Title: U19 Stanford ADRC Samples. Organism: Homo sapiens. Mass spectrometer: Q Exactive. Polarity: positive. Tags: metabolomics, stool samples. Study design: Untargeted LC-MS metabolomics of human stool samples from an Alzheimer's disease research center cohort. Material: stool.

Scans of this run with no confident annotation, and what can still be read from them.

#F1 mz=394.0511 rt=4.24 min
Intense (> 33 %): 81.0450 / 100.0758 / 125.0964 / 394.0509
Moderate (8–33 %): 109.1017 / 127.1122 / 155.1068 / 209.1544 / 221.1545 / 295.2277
Candidate ion formulas, none certain: C15H17BrN5O3+ (82% of fragment height). By mass alone: 155.1068 C9H15O2+, 127.1122 C8H15O+, 125.0964 C8H13O+, 109.1017 C8H13+, 100.0758 C5H10NO+, 81.0450 C4H5N2+.

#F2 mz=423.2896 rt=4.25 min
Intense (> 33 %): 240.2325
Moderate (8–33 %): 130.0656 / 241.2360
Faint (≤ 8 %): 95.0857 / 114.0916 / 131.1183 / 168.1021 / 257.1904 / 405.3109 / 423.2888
[M+H]+ of C20H42N2O5S; probably CCCCCCCCCCCC(=O)NCCC[N+](C)(C)CC(O)CS(=O)(=O)[O-] or a near isomer. Likely class: Fatty Acyls.
Chance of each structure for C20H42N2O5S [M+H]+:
- 0.71 CCCCCCCCCCCC(=O)NCCC[N+](C)(C)CC(O)CS(=O)(=O)[O-]
- 0.29 something else
Fragment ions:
- 95.0857: C7H11+
- 114.0916: C6H12NO+
- 130.0656: C9H8N+
- 131.1183: C6H15N2O+
- 168.1021: C9H14NO2+
- 240.2325: C15H30NO+
- 257.1904: C18H25O+
- 423.2888: precursor

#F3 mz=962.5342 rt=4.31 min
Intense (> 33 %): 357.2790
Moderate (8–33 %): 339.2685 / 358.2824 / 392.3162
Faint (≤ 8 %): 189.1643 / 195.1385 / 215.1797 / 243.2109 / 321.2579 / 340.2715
[2M+NH4]+ of C24H40O7S; probably CC(CCC(=O)O)C1CCC2C3CCC4CC(OS(=O)(=O)O)CCC4(C)C3CC(O)C12C or a near isomer. Another ion of the same compound would help confirm this.
Fragment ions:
- 195.1385: C12H19O2+
- 215.1797: C16H23+
- 243.2109: C18H27+
- 321.2579: C24H33+
- 339.2685: C24H35O+
- 357.2790: C24H37O2+
- 392.3162: C24H42NO3+
